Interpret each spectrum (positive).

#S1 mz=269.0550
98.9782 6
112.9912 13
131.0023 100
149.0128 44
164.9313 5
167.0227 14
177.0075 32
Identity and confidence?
Reads as metal adduct ion. Retention 0.1 min.

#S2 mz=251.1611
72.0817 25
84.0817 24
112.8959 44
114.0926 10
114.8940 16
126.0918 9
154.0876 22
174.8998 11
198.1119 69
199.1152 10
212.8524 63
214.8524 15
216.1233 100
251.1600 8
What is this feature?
Ion C10H23N2O5+, likely [M+H]+ of C10H22N2O5; structure open. A better scan would help confirm this. Retention 0.2 min.
Chance of each structure for C10H22N2O5 [M+H]+: 0.09 NCCCCNCC(=O)C(O)C(O)C(O)CO (in silico); 0.06 NCCCCNCC1(O)OCC(O)C(O)C1O (in silico); 0.03 NCCCCNC(C=O)C(O)C(O)C(O)CO (in silico); 0.82 not listed
Peaks: m/z 251.1600 C10H23N2O5+ (precursor); m/z 216.1233 C10H18NO4+ loss of H2O + NH3; m/z 198.1119 C10H16NO3+ loss of 2 H2O + NH3; m/z 154.0876 C8H12NO2+ loss of C2H11NO3; m/z 126.0918 C7H12NO+ loss of C3H11NO4; m/z 114.0926 C6H12NO+ loss of C4H11NO4; m/z 84.0817 C5H10N+ loss of C5H13NO5; m/z 72.0817 C4H10N+ loss of C6H13NO5

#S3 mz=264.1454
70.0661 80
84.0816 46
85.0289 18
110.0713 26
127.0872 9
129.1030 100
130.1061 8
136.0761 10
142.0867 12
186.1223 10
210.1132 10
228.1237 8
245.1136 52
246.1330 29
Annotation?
Ion formula probably C12H18N5O2+. A better scan would help confirm this. Retention 0.4 min.
Peaks: m/z 228.1237 C12H14N5+ loss of 2 H2O; m/z 142.0867 C7H12NO2+ loss of C5H6N4; m/z 136.0761 C8H10NO+ loss of C4H8N4O; m/z 127.0872 C6H11N2O+ loss of C6H7N3O; m/z 110.0713 C5H8N3+ loss of C7H10N2O2; m/z 85.0289 C4H5O2+ loss of C8H13N5; m/z 84.0816 C5H10N+ loss of C7H8N4O2; m/z 70.0661 C4H8N+ loss of C8H10N4O2

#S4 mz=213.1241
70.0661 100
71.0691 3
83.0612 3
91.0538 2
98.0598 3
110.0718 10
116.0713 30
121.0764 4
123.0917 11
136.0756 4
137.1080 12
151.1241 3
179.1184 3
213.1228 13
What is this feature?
[M+H]+ of C10H16N2O3; a weak lead is Pro-Pro, O=C(O)C1CCCN1C(=O)C1CCCN1 or something close to it. Likely class: Carboxylic acids and derivatives. Retention 0.4 min.
Chance of each structure for C10H16N2O3 [M+H]+: 0.54 Pro-Pro, O=C(O)C1CCCN1C(=O)C1CCCN1; 0.46 not listed
Peaks: m/z 213.1228 C10H17N2O3+ (precursor); m/z 137.1080 C8H13N2+ loss of C2H4O3; m/z 123.0917 C7H11N2+ loss of C3H6O3; m/z 121.0764 C7H9N2+ loss of C3H8O3; m/z 116.0713 C5H10NO2+ loss of C5H7NO; m/z 70.0661 C4H8N+ loss of C6H9NO3

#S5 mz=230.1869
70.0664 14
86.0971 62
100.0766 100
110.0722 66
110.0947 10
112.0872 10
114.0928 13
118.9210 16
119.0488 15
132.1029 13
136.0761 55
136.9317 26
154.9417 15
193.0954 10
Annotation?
Ion C11H24N3O2+, likely [M+H]+ of C11H23N3O2; structure open. A better scan would help confirm this. Retention 0.4 min.
Peaks: m/z 132.1029 C6H14NO2+ loss of C5H10N2; m/z 119.0488 C8H7O+ loss of C3H17N3O; m/z 114.0928 C6H12NO+ loss of C5H12N2O; m/z 112.0872 C5H10N3+ loss of C6H14O2; m/z 110.0722 C5H8N3+ loss of C6H16O2; m/z 100.0766 C5H10NO+ loss of C6H14N2O; m/z 86.0971 C5H12N+ loss of C6H12N2O2; m/z 70.0664 C4H8N+ loss of C7H16N2O2

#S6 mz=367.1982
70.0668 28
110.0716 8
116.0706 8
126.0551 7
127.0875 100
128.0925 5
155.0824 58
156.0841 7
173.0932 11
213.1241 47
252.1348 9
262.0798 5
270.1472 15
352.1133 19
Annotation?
[M+H]+ of C17H26N4O5; a weak lead is NCC(=O)N1CCCC1C(=O)N1CCCC1C(=O)N1CCCC1C(=O)O or something close to it. Likely class: Polypeptides. Retention 0.6 min.
Chance of each structure for C17H26N4O5 [M+H]+: 0.62 NCC(=O)N1CCCC1C(=O)N1CCCC1C(=O)N1CCCC1C(=O)O; 0.38 not listed
Peaks: m/z 270.1472 C12H20N3O4+ loss of C5H7NO; m/z 252.1348 C12H18N3O3+ loss of C5H9NO2; m/z 213.1241 C10H17N2O3+ loss of C7H10N2O2; m/z 173.0932 C7H13N2O3+ loss of C10H14N2O2; m/z 155.0824 C7H11N2O2+; m/z 127.0875 C6H11N2O+; m/z 126.0551 C6H8NO2+; m/z 116.0706 C5H10NO2+; m/z 110.0716 C5H8N3+; m/z 70.0668 C4H8N+

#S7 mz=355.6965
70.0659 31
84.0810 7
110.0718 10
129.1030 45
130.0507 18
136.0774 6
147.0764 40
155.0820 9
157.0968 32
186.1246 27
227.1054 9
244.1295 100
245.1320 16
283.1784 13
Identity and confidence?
By mass alone: 84.0810 C5H10N+, 70.0659 C4H8N+. Possible markers: 70.0659 (proline immonium). No formula scored well. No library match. Retention 0.6 min.

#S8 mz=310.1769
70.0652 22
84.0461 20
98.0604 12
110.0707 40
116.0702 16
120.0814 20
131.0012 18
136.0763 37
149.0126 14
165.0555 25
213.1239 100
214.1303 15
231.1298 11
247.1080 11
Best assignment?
[M+H]+ of C15H23N3O4; a weak lead is Pro-Pro-Pro, O=C(O)C1CCCN1C(=O)C1CCCN1C(=O)C1CCCN1 or something close to it. Likely class: Polypeptides. Retention 0.6 min.
Chance of each structure for C15H23N3O4 [M+H]+: 0.51 Pro-Pro-Pro, O=C(O)C1CCCN1C(=O)C1CCCN1C(=O)C1CCCN1; 0.49 not listed
Peaks: m/z 247.1080 C13H15N2O3+ loss of C2H9NO; m/z 213.1239 C10H17N2O3+ loss of C5H7NO; m/z 165.0555 C9H9O3+ loss of C6H15N3O; m/z 136.0763 C8H10NO+ loss of C7H14N2O3; m/z 120.0814 C8H10N+ loss of C7H14N2O4; m/z 116.0702 C5H10NO2+ loss of C10H14N2O2; m/z 110.0707 C5H8N3+; m/z 98.0604 C5H8NO+; m/z 84.0461 C4H6NO+; m/z 70.0652 C4H8N+

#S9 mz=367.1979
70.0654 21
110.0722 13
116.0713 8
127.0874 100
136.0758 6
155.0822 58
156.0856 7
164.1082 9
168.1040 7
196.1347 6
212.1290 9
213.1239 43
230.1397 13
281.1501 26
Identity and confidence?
[M+H]+ of C17H26N4O5; a weak lead is NCC(=O)N1CCCC1C(=O)N1CCCC1C(=O)N1CCCC1C(=O)O or something close to it. Likely class: Polypeptides. Retention 0.7 min.
Chance of each structure for C17H26N4O5 [M+H]+: 0.60 NCC(=O)N1CCCC1C(=O)N1CCCC1C(=O)N1CCCC1C(=O)O; 0.40 not listed
Peaks: m/z 281.1501 C14H21N2O4+ loss of C3H6N2O; m/z 230.1397 C11H20NO4+ loss of C6H7N3O; m/z 213.1239 C10H17N2O3+ loss of C7H10N2O2; m/z 212.1290 C11H18NO3+ loss of C6H9N3O2; m/z 196.1347 C11H18NO2+ loss of C6H9N3O3; m/z 168.1040 C9H14NO2+ loss of C8H13N3O3; m/z 164.1082 C10H14NO+; m/z 155.0822 C7H11N2O2+; m/z 136.0758 C8H10NO+; m/z 127.0874 C6H11N2O+; m/z 116.0713 C5H10NO2+; m/z 110.0722 C5H8N3+; m/z 70.0654 C4H8N+

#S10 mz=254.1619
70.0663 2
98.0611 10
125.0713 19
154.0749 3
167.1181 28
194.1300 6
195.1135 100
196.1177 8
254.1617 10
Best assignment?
[M+H]+ of C11H19N5O2; a weak lead is Verpacamide A, NC(N)=NCCCC1NC(=O)C2CCCN2C1=O or something close to it. Likely class: Carboxylic acids and derivatives. Retention 0.7 min.
Chance of each structure for C11H19N5O2 [M+H]+: 0.59 Verpacamide A, NC(N)=NCCCC1NC(=O)C2CCCN2C1=O; 0.41 not listed
Peaks: m/z 254.1617 C11H20N5O2+ (precursor); m/z 195.1135 C10H15N2O2+ loss of CH5N3; m/z 194.1300 C10H16N3O+ loss of CH4N2O; m/z 167.1181 C9H15N2O+ loss of C2H5N3O; m/z 125.0713 C6H9N2O+ loss of C5H11N3O; m/z 98.0611 C5H8NO+ loss of C6H12N4O

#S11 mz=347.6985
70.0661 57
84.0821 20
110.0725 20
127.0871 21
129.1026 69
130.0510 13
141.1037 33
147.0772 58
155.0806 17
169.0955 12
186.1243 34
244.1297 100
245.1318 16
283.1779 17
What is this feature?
By mass alone: 84.0821 C5H10N+, 70.0661 C4H8N+. Possible markers: 84.0821 (lysine or pipecolate immonium), 70.0661 (proline immonium). No formula scored well. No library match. Retention 0.7 min.

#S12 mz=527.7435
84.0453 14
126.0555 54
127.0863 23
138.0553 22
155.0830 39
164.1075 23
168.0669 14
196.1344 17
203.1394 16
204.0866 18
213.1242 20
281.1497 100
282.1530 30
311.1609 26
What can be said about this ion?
By mass alone: 84.0453 C4H6NO+. No formula scored well. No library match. Retention 0.8 min.

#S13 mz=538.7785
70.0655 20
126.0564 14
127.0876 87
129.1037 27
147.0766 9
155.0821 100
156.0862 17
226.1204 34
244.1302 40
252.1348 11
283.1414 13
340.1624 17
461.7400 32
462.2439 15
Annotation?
By mass alone: 70.0655 C4H8N+. Possible markers: 70.0655 (proline immonium). No formula scored well. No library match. Retention 0.9 min.

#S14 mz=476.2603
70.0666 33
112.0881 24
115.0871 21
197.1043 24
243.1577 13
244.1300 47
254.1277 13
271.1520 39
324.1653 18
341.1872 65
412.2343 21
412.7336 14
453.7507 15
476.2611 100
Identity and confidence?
By mass alone: 115.0871 C5H11N2O+, 70.0666 C4H8N+. Possible markers: 70.0666 (proline immonium). No formula scored well. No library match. Retention 1.0 min.

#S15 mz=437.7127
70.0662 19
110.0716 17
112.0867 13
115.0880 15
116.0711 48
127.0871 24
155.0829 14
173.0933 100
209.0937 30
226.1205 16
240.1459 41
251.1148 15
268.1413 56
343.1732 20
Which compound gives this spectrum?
By mass alone: 116.0711 C5H10NO2+, 115.0880 C5H11N2O+, 70.0662 C4H8N+. Possible markers: 70.0662 (proline immonium). No formula scored well. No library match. Retention 1.1 min.

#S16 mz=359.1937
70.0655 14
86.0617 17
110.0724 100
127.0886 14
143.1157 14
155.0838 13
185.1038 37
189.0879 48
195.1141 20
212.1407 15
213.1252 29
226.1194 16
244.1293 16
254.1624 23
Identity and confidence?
By mass alone: 127.0886 C6H11N2O+, 86.0617 C4H8NO+, 70.0655 C4H8N+. Formula candidates: C15H27N4O6+ (89% of fragment height). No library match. Retention 1.2 min.

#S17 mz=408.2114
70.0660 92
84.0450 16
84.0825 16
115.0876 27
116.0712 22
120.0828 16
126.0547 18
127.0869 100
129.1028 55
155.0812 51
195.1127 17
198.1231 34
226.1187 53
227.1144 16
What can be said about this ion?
By mass alone: 116.0712 C5H10NO2+, 115.0876 C5H11N2O+, 84.0825 C5H10N+, 84.0450 C4H6NO+, 70.0660 C4H8N+. Possible markers: 84.0825 (lysine or pipecolate immonium), 84.0450 (glutamate or glutamine fragment), 70.0660 (proline immonium). No formula scored well. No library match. Retention 1.2 min.

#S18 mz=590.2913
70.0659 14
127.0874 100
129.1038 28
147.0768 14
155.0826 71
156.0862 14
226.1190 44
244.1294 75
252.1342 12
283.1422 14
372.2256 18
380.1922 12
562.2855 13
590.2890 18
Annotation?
By mass alone: 70.0659 C4H8N+. No formula scored well. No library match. Retention 1.2 min.

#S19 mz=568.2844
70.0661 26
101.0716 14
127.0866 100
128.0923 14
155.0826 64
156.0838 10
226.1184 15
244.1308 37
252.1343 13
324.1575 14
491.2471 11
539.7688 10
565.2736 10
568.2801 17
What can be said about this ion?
By mass alone: 101.0716 C4H9N2O+, 70.0661 C4H8N+. Possible markers: 70.0661 (proline immonium). No formula scored well. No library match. Retention 1.3 min.

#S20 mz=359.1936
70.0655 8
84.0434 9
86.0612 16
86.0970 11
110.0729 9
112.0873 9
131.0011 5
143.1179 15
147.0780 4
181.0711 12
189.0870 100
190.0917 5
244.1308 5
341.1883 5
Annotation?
By mass alone: 86.0970 C5H12N+, 86.0612 C4H8NO+, 70.0655 C4H8N+. No formula scored well. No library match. Retention 1.3 min.

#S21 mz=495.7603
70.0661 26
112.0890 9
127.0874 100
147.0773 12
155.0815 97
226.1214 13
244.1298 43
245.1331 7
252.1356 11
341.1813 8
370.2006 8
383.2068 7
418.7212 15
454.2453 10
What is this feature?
By mass alone: 70.0661 C4H8N+. Possible markers: 70.0661 (proline immonium). No formula scored well. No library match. Retention 1.5 min.

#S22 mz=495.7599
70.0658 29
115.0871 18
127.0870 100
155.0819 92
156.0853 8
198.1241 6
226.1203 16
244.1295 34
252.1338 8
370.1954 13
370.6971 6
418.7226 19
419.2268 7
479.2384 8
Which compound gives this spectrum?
By mass alone: 115.0871 C5H11N2O+, 70.0658 C4H8N+. Possible markers: 70.0658 (proline immonium). No formula scored well. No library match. Retention 1.6 min.

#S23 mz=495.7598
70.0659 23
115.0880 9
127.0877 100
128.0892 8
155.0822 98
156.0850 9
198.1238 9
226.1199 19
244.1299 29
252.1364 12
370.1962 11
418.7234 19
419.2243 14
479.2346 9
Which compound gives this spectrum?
By mass alone: 115.0880 C5H11N2O+, 70.0659 C4H8N+. Possible markers: 70.0659 (proline immonium). No formula scored well. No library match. Retention 1.6 min.

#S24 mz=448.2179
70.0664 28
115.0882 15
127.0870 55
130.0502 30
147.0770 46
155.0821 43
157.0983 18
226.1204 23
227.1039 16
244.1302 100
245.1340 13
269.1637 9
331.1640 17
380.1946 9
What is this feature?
By mass alone: 115.0882 C5H11N2O+, 70.0664 C4H8N+. Possible markers: 70.0664 (proline immonium). No formula scored well. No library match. Retention 1.6 min.

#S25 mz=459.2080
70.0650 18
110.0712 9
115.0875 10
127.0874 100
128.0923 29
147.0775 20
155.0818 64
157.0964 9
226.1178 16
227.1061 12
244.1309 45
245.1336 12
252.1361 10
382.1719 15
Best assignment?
By mass alone: 115.0875 C5H11N2O+, 70.0650 C4H8N+. Possible markers: 70.0650 (proline immonium). No formula scored well. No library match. Retention 1.6 min.

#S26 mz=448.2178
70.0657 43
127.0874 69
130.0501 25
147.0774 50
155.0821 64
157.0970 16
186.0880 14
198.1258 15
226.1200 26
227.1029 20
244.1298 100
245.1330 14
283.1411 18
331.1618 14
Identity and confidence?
By mass alone: 70.0657 C4H8N+. Possible markers: 70.0657 (proline immonium). No formula scored well. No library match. Retention 1.7 min.

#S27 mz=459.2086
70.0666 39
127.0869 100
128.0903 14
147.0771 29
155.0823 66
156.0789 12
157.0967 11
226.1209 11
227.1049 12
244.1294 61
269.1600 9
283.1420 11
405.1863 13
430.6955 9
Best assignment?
By mass alone: 70.0666 C4H8N+. Possible markers: 70.0666 (proline immonium). No formula scored well. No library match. Retention 1.7 min.

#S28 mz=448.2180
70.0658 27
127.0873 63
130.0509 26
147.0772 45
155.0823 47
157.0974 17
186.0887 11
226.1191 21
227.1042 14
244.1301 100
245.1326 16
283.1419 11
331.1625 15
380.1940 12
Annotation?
By mass alone: 70.0658 C4H8N+. Possible markers: 70.0658 (proline immonium). No formula scored well. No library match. Retention 1.7 min.

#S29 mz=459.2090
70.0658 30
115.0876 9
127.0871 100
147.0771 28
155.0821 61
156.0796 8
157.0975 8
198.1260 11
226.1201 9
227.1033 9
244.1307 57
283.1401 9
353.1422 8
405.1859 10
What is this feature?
By mass alone: 115.0876 C5H11N2O+, 70.0658 C4H8N+. Possible markers: 70.0658 (proline immonium). No formula scored well. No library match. Retention 1.7 min.

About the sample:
Organism: Homo sapiens
Instrument: maXis
Material: saliva
Time: time point 4
Extract: methanol
Project: SEED - Saliva Metabolomics
Tags: SEED, Saliva
